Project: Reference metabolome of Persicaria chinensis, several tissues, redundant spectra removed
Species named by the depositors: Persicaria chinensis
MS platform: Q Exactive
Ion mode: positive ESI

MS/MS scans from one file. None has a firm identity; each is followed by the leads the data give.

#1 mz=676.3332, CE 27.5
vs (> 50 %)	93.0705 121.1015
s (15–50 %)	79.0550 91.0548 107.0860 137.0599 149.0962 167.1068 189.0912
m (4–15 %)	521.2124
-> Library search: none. No formula scored well. Small ions: 149.0962 C10H13O+, 137.0599 C8H9O2+, 121.1015 C9H13+, 107.0860 C8H11+, 93.0705 C7H9+, 91.0548 C7H7+. Often a marker: 91.0548 (benzyl or tropylium); isomers are possible.

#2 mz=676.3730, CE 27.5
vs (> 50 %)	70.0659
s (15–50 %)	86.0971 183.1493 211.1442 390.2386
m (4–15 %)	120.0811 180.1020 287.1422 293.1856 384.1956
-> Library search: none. No formula scored well. Small ions: 120.0811 C8H10N+, 86.0971 C5H12N+.

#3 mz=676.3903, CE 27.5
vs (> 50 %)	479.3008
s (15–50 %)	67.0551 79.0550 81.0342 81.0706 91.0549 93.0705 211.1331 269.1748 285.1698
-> C33H58NO13+; most likely C33H54O13 as [M+NH4]+. No structure assigned. (p = 0.83).
Peak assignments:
479.3008 C27H43O7+
285.1698 C15H25O5+
269.1748 C15H25O4+
211.1331 C12H19O3+
93.0705 C7H9+
91.0549 C7H7+
81.0706 C6H9+
81.0342 C5H5O+
79.0550 C6H7+
67.0551 C5H7+

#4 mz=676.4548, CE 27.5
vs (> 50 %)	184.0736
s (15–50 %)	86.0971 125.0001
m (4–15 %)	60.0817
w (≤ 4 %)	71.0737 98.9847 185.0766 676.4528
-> Tentative composition C35H67NO9P+.
Peak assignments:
676.4528 precursor
184.0736 C5H15NO4P+
125.0001 C2H6O4P+
86.0971 C5H12N+
60.0817 C3H10N+

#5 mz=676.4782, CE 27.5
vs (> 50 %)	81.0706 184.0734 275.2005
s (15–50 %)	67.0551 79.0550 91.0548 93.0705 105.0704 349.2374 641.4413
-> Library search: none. No formula scored well. Neutral losses: H2O + NH3 to 641.4413. Small ions: 105.0704 C8H9+, 93.0705 C7H9+, 91.0548 C7H7+. Often a marker: 91.0548 (benzyl or tropylium); isomers are possible.

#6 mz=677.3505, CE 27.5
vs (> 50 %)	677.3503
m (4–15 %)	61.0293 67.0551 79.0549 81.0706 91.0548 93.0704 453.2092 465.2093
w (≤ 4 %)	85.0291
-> Tentative composition C34H54NaO12+. (p = 0.63).
Peak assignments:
677.3503 precursor
465.2093 C22H34NaO9+
453.2092 C21H34NaO9+
93.0704 C7H9+
91.0548 C7H7+
85.0291 C4H5O2+
81.0706 C6H9+
79.0549 C6H7+
67.0551 C5H7+
61.0293 C2H5O2+

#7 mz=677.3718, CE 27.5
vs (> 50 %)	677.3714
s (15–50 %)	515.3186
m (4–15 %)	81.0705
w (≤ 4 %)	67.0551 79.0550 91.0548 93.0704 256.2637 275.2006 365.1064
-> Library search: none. No formula scored well. Neutral losses: C6H10O5 to 515.3186. Small ions: 93.0704 C7H9+, 91.0548 C7H7+. Often a marker: 91.0548 (benzyl or tropylium); isomers are possible.

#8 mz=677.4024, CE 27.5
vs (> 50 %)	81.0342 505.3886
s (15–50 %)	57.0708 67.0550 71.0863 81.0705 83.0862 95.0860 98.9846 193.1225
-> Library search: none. No formula scored well. Small ions: 95.0860 C7H11+.

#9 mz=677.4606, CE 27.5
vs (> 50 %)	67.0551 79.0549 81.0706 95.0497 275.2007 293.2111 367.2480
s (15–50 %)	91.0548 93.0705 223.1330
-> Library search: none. No formula scored well. Small ions: 95.0497 C6H7O+, 93.0705 C7H9+, 91.0548 C7H7+. Often a marker: 91.0548 (benzyl or tropylium); isomers are possible.

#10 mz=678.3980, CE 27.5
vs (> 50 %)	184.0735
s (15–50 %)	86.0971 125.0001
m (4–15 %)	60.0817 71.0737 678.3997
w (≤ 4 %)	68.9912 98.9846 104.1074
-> Tentative composition C33H61NO11P+.
Peak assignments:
678.3997 precursor
184.0735 C5H15NO4P+
125.0001 C2H6O4P+
86.0971 C5H12N+
60.0817 C3H10N+

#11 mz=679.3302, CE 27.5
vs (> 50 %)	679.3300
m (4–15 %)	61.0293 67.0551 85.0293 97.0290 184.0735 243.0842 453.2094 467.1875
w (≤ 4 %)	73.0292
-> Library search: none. No formula scored well. Small ions: 97.0290 C5H5O2+.

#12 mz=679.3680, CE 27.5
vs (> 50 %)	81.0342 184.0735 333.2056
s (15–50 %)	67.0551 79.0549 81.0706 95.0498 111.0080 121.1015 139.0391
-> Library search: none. No formula scored well. Small ions: 139.0391 C7H7O3+, 121.1015 C9H13+, 111.0080 C5H3O3+, 95.0498 C6H7O+.

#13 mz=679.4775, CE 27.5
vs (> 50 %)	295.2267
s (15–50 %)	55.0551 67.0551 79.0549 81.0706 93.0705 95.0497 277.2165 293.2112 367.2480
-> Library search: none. No formula scored well. Small ions: 95.0497 C6H7O+, 93.0705 C7H9+.

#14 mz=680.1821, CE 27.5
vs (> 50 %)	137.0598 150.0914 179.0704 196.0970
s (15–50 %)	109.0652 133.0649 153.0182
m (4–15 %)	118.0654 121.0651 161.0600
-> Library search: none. Ranked ion formulas (unconfirmed): C30H34NO17+, score 0.88. If C30H34NO17+: assigned ions: 196.0970 C10H14NO3+, 179.0704 C10H11O3+, 161.0600 C10H9O2+, 153.0182 C7H5O4+, 150.0914 C9H12NO+, 137.0598 C8H9O2+, 133.0649 C9H9O+, 121.0651 C8H9O+, 109.0652 C7H9O+.

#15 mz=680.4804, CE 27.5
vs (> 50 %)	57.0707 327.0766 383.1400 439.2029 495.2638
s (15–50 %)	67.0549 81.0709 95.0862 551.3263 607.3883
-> Tentative composition C42H67NO4P+.

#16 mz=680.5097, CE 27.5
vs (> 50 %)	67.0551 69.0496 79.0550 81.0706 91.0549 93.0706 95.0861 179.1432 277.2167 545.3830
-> Tentative composition C39H70NO8+. (p = 0.59).
Peak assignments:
277.2167 C18H29O2+
179.1432 C12H19O+
95.0861 C7H11+
93.0706 C7H9+
91.0549 C7H7+
81.0706 C6H9+
79.0550 C6H7+
67.0551 C5H7+

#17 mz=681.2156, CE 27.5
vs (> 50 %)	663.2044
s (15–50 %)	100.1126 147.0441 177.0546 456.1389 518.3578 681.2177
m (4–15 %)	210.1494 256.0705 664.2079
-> Tentative composition C33H38NaO14+. (p = 0.83).
Peak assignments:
681.2177 precursor
663.2044 C33H36NaO13+
456.1389 C22H25NaO9+•
256.0705 C13H13NaO4+•
177.0546 C10H9O3+
147.0441 C9H7O2+

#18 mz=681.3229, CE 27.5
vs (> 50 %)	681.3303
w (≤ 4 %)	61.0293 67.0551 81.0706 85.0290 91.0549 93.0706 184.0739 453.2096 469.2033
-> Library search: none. No formula scored well. Small ions: 85.0290 C4H5O2+.

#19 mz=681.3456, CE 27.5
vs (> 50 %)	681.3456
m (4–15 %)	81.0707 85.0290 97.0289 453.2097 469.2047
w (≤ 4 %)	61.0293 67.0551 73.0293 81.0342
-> C33H54NaO13+; most likely C33H54O13 as [M+Na]+. No structure assigned. (p = 0.79).
Peak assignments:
681.3456 precursor
469.2047 C21H34NaO10+
453.2097 C21H34NaO9+
97.0289 C5H5O2+
85.0290 C4H5O2+
81.0707 C6H9+
81.0342 C5H5O+
73.0293 C3H5O2+
67.0551 C5H7+
61.0293 C2H5O2+

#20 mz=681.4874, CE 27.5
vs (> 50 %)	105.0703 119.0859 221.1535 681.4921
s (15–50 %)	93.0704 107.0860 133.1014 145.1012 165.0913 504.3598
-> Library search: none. Ranked ion formulas (unconfirmed): C46H65O4+, score 0.55. If right, neutral C46H64O4, [M+H]+. If C46H65O4+: main product ions: 221.1535 C14H21O2+, 165.0913 C10H13O2+, 145.1012 C11H13+, 133.1014 C10H13+, 119.0859 C9H11+, 107.0860 C8H11+, 105.0703 C8H9+, 93.0704 C7H9+.

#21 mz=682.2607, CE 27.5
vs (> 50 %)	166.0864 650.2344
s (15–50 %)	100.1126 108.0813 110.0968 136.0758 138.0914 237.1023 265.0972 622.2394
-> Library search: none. Ranked ion formulas (unconfirmed): C34H40N3O12+, score 0.14. Neutral losses: CH4O to 650.2344, C2H4O2 to 622.2394. Small ions: 138.0914 C8H12NO+, 136.0758 C8H10NO+, 110.0968 C7H12N+, 108.0813 C7H10N+, 100.1126 C6H14N+. Often a marker: 136.0758 (tyrosine immonium); isomers are possible.

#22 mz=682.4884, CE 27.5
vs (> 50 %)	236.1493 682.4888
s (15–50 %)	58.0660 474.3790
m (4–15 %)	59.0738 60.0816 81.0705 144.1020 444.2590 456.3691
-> Tentative composition C38H68NO9+.
Peak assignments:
682.4888 precursor
474.3790 C26H52NO6+
456.3691 C26H50NO5+
444.2590 C22H38NO8+
236.1493 C10H22NO5+
144.1020 C7H14NO2+
81.0705 C6H9+
60.0816 C3H10N+
58.0660 C3H8N+

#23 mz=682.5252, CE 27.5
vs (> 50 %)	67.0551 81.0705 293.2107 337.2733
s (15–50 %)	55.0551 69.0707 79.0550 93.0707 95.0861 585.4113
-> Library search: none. No formula scored well. Small ions: 95.0861 C7H11+.

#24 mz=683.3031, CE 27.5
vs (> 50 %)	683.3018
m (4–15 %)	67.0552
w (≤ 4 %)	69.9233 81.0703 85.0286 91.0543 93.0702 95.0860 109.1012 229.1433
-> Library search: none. No formula scored well. Small ions: 109.1012 C8H13+, 95.0860 C7H11+, 93.0702 C7H9+, 91.0543 C7H7+, 85.0286 C4H5O2+, 81.0703 C6H9+. Often a marker: 91.0543 (benzyl or tropylium); isomers are possible.

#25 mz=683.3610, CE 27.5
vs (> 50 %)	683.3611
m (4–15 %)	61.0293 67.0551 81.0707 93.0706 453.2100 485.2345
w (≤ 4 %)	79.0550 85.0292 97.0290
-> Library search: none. No formula scored well. Small ions: 97.0290 C5H5O2+.

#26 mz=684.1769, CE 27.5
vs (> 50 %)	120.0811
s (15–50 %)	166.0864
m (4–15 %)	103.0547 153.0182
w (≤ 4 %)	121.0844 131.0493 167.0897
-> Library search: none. No formula scored well. Small ions: 120.0811 C8H10N+, 103.0547 C8H7+. Often a marker: 120.0811 (phenylalanine immonium); isomers are possible.

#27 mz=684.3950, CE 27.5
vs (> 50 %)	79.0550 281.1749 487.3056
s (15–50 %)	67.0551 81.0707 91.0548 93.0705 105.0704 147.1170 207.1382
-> C35H58NO12+; most likely C35H54O12 as [M+NH4]+. No structure assigned. (p = 0.76).
Peak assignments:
487.3056 C29H43O6+
281.1749 C16H25O4+
207.1382 C13H19O2+
147.1170 C11H15+
105.0704 C8H9+
93.0705 C7H9+
91.0548 C7H7+
81.0707 C6H9+
79.0550 C6H7+
67.0551 C5H7+

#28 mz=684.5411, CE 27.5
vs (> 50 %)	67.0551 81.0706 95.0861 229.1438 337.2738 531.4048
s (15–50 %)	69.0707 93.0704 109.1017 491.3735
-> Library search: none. No formula scored well. Small ions: 109.1017 C8H13+, 95.0861 C7H11+, 93.0704 C7H9+.

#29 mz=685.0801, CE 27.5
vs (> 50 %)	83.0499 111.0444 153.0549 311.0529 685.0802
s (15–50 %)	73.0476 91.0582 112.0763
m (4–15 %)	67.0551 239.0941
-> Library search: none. No formula scored well. Small ions: 153.0549 C8H9O3+, 112.0763 C6H10NO+, 111.0444 C6H7O2+.

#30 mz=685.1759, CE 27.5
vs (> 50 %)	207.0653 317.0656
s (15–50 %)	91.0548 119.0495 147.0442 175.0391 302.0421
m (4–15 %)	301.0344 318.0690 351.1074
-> C33H33O16+; most likely C33H32O16 as [M+H]+. No structure assigned. (p = 0.85).
Peak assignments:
351.1074 C17H19O8+
317.0656 C16H13O7+
302.0421 C15H10O7+•
301.0344 C15H9O7+
207.0653 C11H11O4+
175.0391 C10H7O3+
147.0442 C9H7O2+
119.0495 C8H7O+
91.0548 C7H7+
